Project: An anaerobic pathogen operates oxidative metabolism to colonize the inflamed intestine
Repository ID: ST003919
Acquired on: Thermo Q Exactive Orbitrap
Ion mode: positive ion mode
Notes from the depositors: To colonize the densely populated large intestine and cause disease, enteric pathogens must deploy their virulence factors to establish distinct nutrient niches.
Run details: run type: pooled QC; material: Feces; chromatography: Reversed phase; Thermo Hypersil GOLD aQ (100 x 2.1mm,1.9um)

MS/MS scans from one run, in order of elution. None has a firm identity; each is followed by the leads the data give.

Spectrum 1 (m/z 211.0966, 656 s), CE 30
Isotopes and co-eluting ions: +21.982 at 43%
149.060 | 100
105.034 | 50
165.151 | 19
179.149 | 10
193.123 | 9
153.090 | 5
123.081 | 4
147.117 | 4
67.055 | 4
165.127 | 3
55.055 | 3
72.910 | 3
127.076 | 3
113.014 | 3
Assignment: Likely formula C11H14O4 ([M+H]+, ion C11H15O4+). (p = 0.71).
Possible structures for C11H14O4 [M+H]+ (probability): 2-(2-Hydroxyethoxy)ethyl benzoate, O=C(OCCOCCO)c1ccccc1 (0.44); 2-(methoxymethoxy)ethyl benzoate, COCOCCOC(=O)c1ccccc1 (0.03); not listed (0.53)

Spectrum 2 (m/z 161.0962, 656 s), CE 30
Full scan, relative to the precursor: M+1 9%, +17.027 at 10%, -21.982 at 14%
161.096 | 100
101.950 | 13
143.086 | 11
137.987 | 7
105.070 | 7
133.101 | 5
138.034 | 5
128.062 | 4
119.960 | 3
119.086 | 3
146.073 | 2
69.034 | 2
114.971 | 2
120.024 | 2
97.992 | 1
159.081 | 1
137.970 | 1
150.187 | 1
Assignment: Mass differences fit H2O to 143.086, CO to 133.101, C2H2O to 119.086. Ion formula probably C11H13O+.

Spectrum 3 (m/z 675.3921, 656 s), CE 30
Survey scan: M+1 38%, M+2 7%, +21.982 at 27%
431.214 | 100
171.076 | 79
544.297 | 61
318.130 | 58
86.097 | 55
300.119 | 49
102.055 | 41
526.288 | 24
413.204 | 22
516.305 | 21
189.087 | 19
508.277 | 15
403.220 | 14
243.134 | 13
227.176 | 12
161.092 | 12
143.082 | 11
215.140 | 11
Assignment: Likely formula C30H54N6O11 ([M+H]+, ion C30H55N6O11+). Likely class: Carboxylic acids and derivatives. (p = 0.88)

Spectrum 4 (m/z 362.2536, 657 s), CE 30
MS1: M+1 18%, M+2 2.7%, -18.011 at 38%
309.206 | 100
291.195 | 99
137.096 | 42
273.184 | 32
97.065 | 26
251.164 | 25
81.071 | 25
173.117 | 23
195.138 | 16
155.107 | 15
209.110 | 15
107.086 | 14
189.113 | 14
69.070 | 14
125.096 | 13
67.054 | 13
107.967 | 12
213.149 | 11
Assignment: Tentatively delta14-9-PhytoF, CCC(O)C=CC(O)C1CC(O)C(CCCCCCCC(=O)O)O1 or a related isomer (C18H32O6, [M+NH4]+). (p = 0.57).
Possible structures for C18H32O6 [M+NH4]+ (probability): delta14-10-PhytoF, CCC(O)C=CC1OC(C(O)CCCCCCCC(=O)O)CC1O (0.13); delta14-9-PhytoF, CCC(O)C=CC(O)C1CC(O)C(CCCCCCCC(=O)O)O1 (0.09); delta10-13-PhytoF, CCC1OC(C(O)C=CC(O)CCCCCCCC(=O)O)CC1O (0.04); FA 18:2+4O, CCC(O)C1CC(O)C(C=CC(O)CCCCCCCC(=O)O)O1 (0.04); not listed (0.70)

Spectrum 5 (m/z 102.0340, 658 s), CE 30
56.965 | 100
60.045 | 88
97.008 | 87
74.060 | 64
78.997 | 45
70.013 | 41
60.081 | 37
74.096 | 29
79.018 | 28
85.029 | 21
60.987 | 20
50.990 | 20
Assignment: Unassigned. The spectrum may be mixed.

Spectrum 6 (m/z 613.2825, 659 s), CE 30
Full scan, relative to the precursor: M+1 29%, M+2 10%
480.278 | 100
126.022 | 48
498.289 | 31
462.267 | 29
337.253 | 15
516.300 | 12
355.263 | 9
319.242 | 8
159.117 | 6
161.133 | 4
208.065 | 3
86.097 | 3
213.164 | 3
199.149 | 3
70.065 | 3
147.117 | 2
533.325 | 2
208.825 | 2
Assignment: Ion formula C26H49N2O10S2+; adduct and structure open.

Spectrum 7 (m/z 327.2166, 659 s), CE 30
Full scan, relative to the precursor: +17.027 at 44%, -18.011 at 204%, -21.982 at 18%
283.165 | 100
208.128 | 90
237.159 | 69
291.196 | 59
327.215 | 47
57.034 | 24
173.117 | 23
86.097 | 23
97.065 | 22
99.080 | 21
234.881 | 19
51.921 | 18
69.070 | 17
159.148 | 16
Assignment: Mass differences fit 2 H2O to 291.196. Small ions: 97.065 C6H9O+, 86.097 C5H12N+, 57.034 C3H5O+. Possible markers: 86.097 (leucine or isoleucine immonium).

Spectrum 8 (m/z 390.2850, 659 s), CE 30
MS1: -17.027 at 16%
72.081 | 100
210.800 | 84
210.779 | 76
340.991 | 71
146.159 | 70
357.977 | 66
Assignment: Ion formula probably C20H40NO6+. Some main peaks are unassigned, so the spectrum may be mixed.

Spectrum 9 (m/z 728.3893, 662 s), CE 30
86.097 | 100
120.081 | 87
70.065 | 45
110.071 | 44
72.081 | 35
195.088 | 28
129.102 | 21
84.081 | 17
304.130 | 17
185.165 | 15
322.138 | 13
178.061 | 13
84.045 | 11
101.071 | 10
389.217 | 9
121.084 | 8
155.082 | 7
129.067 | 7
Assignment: Small ions: 120.081 C8H10N+, 86.097 C5H12N+, 70.065 C4H8N+. Possible markers: 120.081 (phenylalanine immonium), 86.097 (leucine or isoleucine immonium), 70.065 (proline immonium). The spectrum may be mixed.

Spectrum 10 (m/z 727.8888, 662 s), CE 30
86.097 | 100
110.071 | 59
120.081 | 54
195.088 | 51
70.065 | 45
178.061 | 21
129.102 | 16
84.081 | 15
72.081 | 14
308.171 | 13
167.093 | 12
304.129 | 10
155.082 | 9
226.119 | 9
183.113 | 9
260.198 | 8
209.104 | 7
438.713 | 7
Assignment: Small ions: 120.081 C8H10N+, 110.071 C5H8N3+, 86.097 C5H12N+. Possible markers: 120.081 (phenylalanine immonium), 110.071 (histidine immonium), 86.097 (leucine or isoleucine immonium). The spectrum may be mixed.

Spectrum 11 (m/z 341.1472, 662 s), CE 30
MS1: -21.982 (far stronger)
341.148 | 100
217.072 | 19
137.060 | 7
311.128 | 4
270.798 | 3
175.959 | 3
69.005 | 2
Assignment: Ion formula probably C17H22N2NaO4+. (p = 0.68)

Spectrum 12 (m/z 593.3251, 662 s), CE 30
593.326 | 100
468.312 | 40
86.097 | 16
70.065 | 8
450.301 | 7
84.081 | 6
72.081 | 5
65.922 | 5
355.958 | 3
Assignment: Small ions: 86.097 C5H12N+, 84.081 C5H10N+, 70.065 C4H8N+. Possible markers: 86.097 (leucine or isoleucine immonium), 70.065 (proline immonium). Ranked ion formulas (unconfirmed): C31H49N2O7S+, score 0.43.

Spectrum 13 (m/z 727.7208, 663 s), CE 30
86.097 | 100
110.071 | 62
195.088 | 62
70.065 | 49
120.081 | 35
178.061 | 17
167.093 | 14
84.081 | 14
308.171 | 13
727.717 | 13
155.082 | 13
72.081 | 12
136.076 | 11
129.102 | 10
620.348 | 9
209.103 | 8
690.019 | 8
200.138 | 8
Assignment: Small ions: 110.071 C5H8N3+, 86.097 C5H12N+, 70.065 C4H8N+. Possible markers: 110.071 (histidine immonium), 86.097 (leucine or isoleucine immonium), 70.065 (proline immonium). The spectrum may be mixed.

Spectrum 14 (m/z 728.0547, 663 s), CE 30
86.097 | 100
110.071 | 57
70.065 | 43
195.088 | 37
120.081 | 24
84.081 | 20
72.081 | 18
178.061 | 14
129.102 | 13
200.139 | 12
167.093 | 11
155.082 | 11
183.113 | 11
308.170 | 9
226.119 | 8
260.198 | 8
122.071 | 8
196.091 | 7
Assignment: Small ions: 110.071 C5H8N3+, 86.097 C5H12N+, 70.065 C4H8N+. Possible markers: 110.071 (histidine immonium), 86.097 (leucine or isoleucine immonium), 70.065 (proline immonium). The spectrum may be mixed.

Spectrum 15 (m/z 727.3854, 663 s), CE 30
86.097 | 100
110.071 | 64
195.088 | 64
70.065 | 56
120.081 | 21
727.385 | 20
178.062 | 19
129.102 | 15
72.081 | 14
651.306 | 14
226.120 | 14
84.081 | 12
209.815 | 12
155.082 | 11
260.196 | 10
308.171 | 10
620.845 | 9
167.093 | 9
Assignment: Small ions: 110.071 C5H8N3+, 86.097 C5H12N+, 70.065 C4H8N+. Possible markers: 110.071 (histidine immonium), 86.097 (leucine or isoleucine immonium), 70.065 (proline immonium). The spectrum may be mixed.

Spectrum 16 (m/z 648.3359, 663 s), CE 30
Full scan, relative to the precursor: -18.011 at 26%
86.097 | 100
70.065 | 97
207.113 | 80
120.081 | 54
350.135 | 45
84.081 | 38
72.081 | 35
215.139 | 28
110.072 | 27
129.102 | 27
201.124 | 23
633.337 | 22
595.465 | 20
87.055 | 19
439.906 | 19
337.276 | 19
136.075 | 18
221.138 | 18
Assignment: Ion formula probably C30H46N7O9+. The call may need more than this one scan. (p = 0.73).
Possible structures for C30H45N7O9 [M+H]+ (probability): CC(C)C(NC(=O)C(N)CC(N)=O)C(=O)NCC(=O)NC(C(=O)N1CCCC1C(=O)NC(Cc1ccc(O)cc1)C(=O)O)C(C)C (in silico) (0.14); not listed (0.86)

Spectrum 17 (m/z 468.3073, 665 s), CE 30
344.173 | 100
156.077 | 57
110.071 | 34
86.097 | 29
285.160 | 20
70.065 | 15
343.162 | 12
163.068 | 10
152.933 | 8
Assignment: Small ions: 110.071 C5H8N3+, 86.097 C5H12N+, 70.065 C4H8N+. Possible markers: 110.071 (histidine immonium), 86.097 (leucine or isoleucine immonium), 70.065 (proline immonium). The spectrum may be mixed.

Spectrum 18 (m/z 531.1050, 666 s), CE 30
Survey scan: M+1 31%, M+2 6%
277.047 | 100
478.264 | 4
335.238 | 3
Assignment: Ion formula probably C30H20NaO8+. (p = 0.73)

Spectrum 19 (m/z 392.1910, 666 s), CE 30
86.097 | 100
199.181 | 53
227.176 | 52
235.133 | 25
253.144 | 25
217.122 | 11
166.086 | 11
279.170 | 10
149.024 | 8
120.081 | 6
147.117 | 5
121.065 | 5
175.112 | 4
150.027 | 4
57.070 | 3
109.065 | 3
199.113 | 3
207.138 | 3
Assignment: Ion formula probably C17H30NO9+. This scan alone may not settle the call. (p = 0.76) The spectrum may be mixed.

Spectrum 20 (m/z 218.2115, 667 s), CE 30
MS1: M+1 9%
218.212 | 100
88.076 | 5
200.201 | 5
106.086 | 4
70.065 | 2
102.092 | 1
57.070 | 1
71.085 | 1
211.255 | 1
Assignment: Mass differences fit H2O to 200.201. Tentatively 2-[2-hydroxyethyl(octyl)amino]ethanol, CCCCCCCCN(CCO)CCO (C12H27NO2, [M+H]+). Likely class: Organonitrogen compounds. (p = 0.59).
Possible structures (probability): 2-[2-hydroxyethyl(octyl)amino]ethanol, CCCCCCCCN(CCO)CCO as [M+H]+ (0.59); Dodecanoic acid, CCCCCCCCCCCC(=O)O as [M+NH4]+ (0.07); not listed (0.34)

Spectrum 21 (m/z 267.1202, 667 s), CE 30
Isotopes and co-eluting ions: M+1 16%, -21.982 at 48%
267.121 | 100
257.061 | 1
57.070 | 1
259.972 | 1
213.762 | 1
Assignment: Ion formula C12H20NaO5+; adduct and structure open. This ion alone may not settle the call.

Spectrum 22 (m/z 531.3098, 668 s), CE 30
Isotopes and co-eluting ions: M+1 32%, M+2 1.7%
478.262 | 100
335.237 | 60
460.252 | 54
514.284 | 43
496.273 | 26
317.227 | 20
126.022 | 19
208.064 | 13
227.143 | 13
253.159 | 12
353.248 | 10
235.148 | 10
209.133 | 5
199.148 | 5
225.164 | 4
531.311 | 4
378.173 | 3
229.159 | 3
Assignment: Mass differences fit NH3 to 514.284, H2O + NH3 to 496.273. Likely formula C26H43NO7S ([M+NH4]+, ion C26H47N2O7S+). Likely class: Steroids and steroid derivatives. (p = 0.98).
Possible structures for C26H43NO7S [M+NH4]+ (probability): 7-oxo-taurodeoxycholate, CC(CCC(=O)NCCS(=O)(=O)O)C1CCC2C3C(=O)CC4CC(O)CCC4(C)C3CC(O)C12C (0.30); not listed (0.70)

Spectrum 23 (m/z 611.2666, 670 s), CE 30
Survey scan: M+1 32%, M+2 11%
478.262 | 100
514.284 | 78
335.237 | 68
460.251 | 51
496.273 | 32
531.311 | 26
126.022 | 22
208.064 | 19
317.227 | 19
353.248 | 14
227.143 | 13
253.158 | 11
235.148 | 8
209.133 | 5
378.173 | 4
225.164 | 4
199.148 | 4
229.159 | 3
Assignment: Mass differences fit SO3 to 531.311. Likely formula C26H43NO10S2 ([M+NH4]+, ion C26H47N2O10S2+). (p = 0.80).
Possible structures for C26H43NO10S2 [M+NH4]+ (probability): CC(CCC(=O)NCCS(=O)(=O)O)C1CCC2C3C(O)CC4CC(OS(=O)(=O)O)CCC4(C)C3CC(=O)C12C (in silico) (0.16); CC(CCC(=O)NCCS(=O)(=O)O)C1CCC2C3C(OS(=O)(=O)O)CC4CC(O)CCC4(C)C3CC(=O)C12C (in silico) (0.03); not listed (0.81)

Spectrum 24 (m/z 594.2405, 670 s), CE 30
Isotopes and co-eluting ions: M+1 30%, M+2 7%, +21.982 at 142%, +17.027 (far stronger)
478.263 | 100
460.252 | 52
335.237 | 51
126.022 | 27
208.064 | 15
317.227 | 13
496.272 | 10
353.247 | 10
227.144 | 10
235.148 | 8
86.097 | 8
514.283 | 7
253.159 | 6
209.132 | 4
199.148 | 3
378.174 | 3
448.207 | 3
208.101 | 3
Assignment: Likely formula C26H43NO10S2 ([M+H]+, ion C26H44NO10S2+).

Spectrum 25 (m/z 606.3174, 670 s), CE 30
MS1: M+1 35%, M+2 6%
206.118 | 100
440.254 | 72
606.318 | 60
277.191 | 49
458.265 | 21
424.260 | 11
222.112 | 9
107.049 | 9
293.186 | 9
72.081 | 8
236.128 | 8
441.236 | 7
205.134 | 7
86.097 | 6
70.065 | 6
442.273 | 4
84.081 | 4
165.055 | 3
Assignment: Ion formula probably C34H44N3O7+. (p = 0.62).
Possible structures for C34H43N3O7 [M+H]+ (probability): O=C(CCc1ccc(O)cc1)NCCCCN(CCCNC(=O)CCc1ccc(O)cc1)C(=O)CCc1ccc(O)c(O)c1 (in silico) (0.06); O=C(CCc1ccc(O)c(O)c1)NCCCCN(CCCNC(=O)CCc1ccc(O)cc1)C(=O)CCc1ccc(O)cc1 (in silico) (0.04); not listed (0.90)
